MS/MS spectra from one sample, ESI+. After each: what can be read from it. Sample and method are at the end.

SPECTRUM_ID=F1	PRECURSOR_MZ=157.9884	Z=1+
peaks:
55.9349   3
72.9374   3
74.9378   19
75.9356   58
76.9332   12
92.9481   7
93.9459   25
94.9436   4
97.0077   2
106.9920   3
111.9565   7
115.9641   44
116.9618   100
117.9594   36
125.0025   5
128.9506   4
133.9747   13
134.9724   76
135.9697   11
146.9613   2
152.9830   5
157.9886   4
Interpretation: Reads as inorganic or metal-containing ion. RT = 726 s

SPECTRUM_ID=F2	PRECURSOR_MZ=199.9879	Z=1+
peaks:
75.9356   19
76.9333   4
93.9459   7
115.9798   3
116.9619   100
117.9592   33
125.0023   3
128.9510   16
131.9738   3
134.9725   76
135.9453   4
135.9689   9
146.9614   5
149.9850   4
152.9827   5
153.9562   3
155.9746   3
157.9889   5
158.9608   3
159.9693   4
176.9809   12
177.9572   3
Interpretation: Reads as inorganic or metal-containing ion. RT = 727 s

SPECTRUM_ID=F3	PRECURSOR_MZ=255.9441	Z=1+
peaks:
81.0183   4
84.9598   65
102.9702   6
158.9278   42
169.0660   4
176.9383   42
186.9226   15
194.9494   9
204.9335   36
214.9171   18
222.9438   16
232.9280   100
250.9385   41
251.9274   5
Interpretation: Reads as inorganic or metal-containing ion. RT = 727 s

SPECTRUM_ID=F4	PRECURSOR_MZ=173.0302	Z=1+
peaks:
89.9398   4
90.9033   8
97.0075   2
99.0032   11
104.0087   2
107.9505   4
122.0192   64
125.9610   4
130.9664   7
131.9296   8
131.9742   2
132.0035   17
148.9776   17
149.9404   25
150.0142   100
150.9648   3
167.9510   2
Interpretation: Reads as inorganic or metal-containing ion. This scan alone may not settle the call. RT = 727 s

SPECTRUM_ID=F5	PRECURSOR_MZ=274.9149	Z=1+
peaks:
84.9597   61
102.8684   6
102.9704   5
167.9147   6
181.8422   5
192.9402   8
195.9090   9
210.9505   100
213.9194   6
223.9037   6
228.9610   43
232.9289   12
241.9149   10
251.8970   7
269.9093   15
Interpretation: Reads as inorganic or metal-containing ion. RT = 727 s

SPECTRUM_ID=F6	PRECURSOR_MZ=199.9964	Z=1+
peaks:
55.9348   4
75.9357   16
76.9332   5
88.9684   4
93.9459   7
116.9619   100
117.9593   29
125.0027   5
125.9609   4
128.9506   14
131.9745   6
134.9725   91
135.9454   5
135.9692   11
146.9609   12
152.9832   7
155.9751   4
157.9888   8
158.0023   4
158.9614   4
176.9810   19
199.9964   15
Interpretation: Reads as inorganic or metal-containing ion. RT = 728 s

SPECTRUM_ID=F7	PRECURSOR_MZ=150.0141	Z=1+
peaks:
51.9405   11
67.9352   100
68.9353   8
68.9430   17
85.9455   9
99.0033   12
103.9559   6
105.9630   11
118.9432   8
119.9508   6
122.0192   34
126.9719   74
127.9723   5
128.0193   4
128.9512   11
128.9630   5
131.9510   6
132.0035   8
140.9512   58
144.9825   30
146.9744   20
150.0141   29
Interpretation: Reads as inorganic or metal-containing ion. RT = 728 s

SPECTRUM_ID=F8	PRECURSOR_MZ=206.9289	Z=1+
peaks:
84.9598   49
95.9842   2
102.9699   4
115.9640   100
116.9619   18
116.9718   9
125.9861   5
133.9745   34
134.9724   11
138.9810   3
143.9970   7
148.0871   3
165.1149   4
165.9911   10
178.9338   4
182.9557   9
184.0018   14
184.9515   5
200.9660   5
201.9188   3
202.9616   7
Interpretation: Reads as inorganic or metal-containing ion. RT = 729 s

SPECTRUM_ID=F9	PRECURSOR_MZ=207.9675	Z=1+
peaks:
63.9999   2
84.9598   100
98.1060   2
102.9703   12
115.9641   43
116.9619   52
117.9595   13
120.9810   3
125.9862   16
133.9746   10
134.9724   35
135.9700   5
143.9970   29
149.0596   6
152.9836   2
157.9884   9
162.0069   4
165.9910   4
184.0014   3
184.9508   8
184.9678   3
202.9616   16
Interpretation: Reads as inorganic or metal-containing ion. RT = 729 s

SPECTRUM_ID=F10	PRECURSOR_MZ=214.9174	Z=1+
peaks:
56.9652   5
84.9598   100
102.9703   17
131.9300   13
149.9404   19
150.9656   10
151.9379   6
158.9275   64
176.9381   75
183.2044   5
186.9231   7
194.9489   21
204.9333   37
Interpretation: Reads as inorganic or metal-containing ion. RT = 730 s

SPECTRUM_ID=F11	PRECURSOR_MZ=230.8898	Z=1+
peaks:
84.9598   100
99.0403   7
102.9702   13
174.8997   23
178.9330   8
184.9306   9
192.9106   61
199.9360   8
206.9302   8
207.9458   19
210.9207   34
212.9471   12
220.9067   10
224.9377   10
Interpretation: Reads as inorganic or metal-containing ion. RT = 731 s

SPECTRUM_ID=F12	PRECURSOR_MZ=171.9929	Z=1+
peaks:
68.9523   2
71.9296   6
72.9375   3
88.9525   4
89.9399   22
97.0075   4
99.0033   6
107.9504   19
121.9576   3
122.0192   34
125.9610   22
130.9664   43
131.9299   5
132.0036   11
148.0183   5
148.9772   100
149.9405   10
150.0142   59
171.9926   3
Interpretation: Reads as inorganic or metal-containing ion. RT = 732 s

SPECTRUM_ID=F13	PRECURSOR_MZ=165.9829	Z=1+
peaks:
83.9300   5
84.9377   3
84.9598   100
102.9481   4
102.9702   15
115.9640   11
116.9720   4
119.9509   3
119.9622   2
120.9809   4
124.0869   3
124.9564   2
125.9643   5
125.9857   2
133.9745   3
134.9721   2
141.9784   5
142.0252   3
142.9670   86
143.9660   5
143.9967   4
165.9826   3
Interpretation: Reads as inorganic or metal-containing ion. RT = 736 s

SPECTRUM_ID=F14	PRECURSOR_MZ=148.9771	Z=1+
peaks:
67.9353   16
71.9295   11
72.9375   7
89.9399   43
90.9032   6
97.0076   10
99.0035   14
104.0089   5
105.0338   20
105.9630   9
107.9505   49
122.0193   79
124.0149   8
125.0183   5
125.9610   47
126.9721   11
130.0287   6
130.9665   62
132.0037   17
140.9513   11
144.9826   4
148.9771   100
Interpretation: Reads as inorganic or metal-containing ion. RT = 737 s

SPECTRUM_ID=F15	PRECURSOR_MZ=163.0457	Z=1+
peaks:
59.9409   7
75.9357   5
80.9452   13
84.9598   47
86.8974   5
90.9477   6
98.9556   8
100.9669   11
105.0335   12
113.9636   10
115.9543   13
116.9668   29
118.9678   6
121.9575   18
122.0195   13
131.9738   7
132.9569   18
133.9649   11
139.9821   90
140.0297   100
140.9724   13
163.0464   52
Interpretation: Reads as inorganic or metal-containing ion. This scan alone may not settle the call. RT = 739 s

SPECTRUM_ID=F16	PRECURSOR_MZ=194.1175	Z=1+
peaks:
58.0656   21 [C3H8N+]
72.0630   2
84.9598   9
102.9705   3
107.0495   3 [C7H7O+ (loss of C4H9NO)]
111.9684   5
126.0016   2
129.9792   2
135.0441   63 [C8H7O2+ (loss of C3H9N)]
136.0474   2
141.9704   3
142.9775   3
170.9137   3
170.9732   2
188.9249   7
194.1175   100 [C11H16NO2+ (precursor)]
Interpretation: The ion is C11H16NO2+. This scan alone may not settle the call. RT = 739 s.
Possible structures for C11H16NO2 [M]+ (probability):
- (4-carboxyphenyl)methyl-trimethylazanium, C[N+](C)(C)Cc1ccc(C(=O)O)cc1 47%
- (3-carboxyphenyl)methyl-trimethylazanium, C[N+](C)(C)Cc1cccc(C(=O)O)c1 4%
- none of these 49%

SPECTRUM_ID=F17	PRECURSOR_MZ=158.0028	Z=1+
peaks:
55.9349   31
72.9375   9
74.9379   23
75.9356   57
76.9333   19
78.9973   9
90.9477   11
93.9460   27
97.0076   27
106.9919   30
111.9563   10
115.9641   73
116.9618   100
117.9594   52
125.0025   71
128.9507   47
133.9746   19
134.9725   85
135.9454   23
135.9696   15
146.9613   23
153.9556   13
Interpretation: Reads as inorganic or metal-containing ion. RT = 741 s

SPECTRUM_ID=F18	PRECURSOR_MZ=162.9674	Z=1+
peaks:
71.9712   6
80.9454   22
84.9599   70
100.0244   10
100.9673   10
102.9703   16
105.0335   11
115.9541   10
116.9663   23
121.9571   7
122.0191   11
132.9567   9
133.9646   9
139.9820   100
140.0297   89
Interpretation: Reads as inorganic or metal-containing ion. RT = 742 s

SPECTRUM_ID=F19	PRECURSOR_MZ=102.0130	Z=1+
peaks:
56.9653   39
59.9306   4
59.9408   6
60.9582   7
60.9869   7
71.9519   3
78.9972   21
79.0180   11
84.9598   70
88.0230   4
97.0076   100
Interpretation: Reads as inorganic or metal-containing ion. RT = 745 s

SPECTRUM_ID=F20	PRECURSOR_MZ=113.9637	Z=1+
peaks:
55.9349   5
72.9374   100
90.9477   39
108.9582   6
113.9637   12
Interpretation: Reads as inorganic or metal-containing ion. RT = 746 s

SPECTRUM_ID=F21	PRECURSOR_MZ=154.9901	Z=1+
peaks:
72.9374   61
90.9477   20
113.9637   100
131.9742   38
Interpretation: Reads as inorganic or metal-containing ion. RT = 746 s

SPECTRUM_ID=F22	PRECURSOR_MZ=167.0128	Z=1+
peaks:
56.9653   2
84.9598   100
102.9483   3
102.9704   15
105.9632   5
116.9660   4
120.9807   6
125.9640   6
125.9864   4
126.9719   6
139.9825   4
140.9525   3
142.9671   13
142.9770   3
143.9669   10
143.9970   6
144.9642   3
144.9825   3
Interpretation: Reads as inorganic or metal-containing ion. RT = 750 s

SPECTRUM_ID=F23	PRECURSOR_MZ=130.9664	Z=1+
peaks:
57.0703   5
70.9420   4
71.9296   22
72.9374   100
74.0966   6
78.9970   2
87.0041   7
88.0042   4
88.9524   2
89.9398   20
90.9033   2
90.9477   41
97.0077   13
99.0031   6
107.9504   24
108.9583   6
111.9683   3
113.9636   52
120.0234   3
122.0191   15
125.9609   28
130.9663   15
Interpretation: Reads as inorganic or metal-containing ion. RT = 750 s

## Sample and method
Instrument: Q Exactive
Method: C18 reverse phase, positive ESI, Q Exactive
Run type: standard
Title: ONR Primary Bile acids
Repository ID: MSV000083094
